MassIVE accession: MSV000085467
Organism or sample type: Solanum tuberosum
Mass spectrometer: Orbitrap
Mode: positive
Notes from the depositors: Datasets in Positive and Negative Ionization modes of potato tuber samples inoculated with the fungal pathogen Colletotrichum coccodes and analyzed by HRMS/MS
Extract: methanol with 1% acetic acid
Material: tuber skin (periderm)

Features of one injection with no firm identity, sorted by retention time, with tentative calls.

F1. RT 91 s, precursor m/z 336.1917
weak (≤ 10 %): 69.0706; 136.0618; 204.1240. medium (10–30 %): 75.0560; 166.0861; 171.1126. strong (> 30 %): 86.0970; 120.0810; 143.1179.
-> Tentatively Gly-Leu-Phe, CC(C)CC(NC(=O)CN)C(=O)NC(Cc1ccccc1)C(=O)O or a related isomer (C17H25N3O4, [M+H]+). (p = 0.52).
Peaks:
69.0706 C5H9+
75.0560 C2H7N2O+
86.0970 C5H12N+
120.0810 C8H10N+
143.1179 C7H15N2O+
166.0861 C9H12NO2+
171.1126 C8H15N2O2+
204.1240 C9H18NO4+
Structure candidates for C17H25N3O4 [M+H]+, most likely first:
22% Gly-Ile-Phe, CCC(C)C(NC(=O)CN)C(=O)NC(Cc1ccccc1)C(=O)O
19% Gly-Leu-Phe, CC(C)CC(NC(=O)CN)C(=O)NC(Cc1ccccc1)C(=O)O
59% something else

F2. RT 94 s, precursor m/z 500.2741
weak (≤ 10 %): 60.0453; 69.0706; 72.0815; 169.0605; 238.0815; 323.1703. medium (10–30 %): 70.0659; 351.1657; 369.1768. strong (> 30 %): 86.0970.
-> Small ions: 169.0605 C7H9N2O3+, 86.0970 C5H12N+. Often a marker: 86.0970 (leucine or isoleucine immonium); isomers are possible.

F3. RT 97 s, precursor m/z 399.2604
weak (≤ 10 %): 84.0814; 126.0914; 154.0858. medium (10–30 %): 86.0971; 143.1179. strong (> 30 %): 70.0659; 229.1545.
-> Tentatively CCC(C)C(NC(=O)C1CCCN1C(=O)C(NC(=O)C(C)N)C(C)C)C(=O)O or a related isomer (C19H34N4O5, [M+H]+). (p = 0.52).
Peaks:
70.0659 C4H8N+
84.0814 C5H10N+
86.0971 C5H12N+
126.0914 C7H12NO+
143.1179 C7H15N2O+
154.0858 C8H12NO2+
229.1545 C11H21N2O3+
Structure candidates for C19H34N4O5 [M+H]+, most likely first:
36% CCC(C)C(NC(=O)C1CCCN1C(=O)C(NC(=O)C(C)N)C(C)C)C(=O)O
3% CC(C)CC(NC(=O)C1CCCN1C(=O)C(NC(=O)C(C)N)C(C)C)C(=O)O (in silico)
61% something else

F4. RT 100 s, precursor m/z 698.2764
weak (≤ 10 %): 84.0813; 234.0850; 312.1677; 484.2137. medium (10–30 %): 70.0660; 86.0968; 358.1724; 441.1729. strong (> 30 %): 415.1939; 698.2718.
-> Small ions: 86.0968 C5H12N+, 84.0813 C5H10N+. Often a marker: 86.0968 (leucine or isoleucine immonium); isomers are possible.

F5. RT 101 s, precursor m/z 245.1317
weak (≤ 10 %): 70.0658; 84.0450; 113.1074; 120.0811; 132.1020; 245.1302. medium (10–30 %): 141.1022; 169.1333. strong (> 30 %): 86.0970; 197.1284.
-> Ion formula probably C11H21N2O2S+. The call may need more than this one scan. (p = 0.63).
Peaks:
70.0658 C4H8N+
84.0450 C4H6NO+
86.0970 C5H12N+
113.1074 C6H13N2+
120.0811 C8H10N+
132.1020 C6H14NO2+
141.1022 C7H13N2O+
169.1333 C9H17N2O+
197.1284 C10H17N2O2+
245.1302 C11H21N2O2S+ precursor

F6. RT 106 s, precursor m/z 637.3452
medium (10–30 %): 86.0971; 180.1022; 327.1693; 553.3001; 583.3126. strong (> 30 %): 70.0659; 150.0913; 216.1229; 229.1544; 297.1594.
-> Small ions: 150.0913 C9H12NO+.

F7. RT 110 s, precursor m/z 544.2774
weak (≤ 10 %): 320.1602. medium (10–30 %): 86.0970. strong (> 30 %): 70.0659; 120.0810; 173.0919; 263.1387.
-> Ion formula probably C27H38N5O7+. Another ion of the same compound would help confirm this. (p = 0.84).
Peaks:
70.0659 C4H8N+
86.0970 C5H12N+
120.0810 C8H10N+
173.0919 C7H13N2O3+
263.1387 C14H19N2O3+
320.1602 C16H22N3O4+

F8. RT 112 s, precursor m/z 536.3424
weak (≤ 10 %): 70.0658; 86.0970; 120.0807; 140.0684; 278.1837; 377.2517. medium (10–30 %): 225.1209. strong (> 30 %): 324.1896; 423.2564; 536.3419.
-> C25H47N5NaO6+; most likely C25H47N5O6 as [M+Na]+. No structure assigned. (p = 0.97).
Peaks:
70.0658 C4H8N+
86.0970 C5H12N+
120.0807 C8H10N+
140.0684 C5H11NNaO2+
225.1209 C9H18N2NaO3+
278.1837 C13H25N3NaO2+
324.1896 C14H27N3NaO4+
377.2517 C18H34N4NaO3+
536.3419 C25H47N5NaO6+ precursor
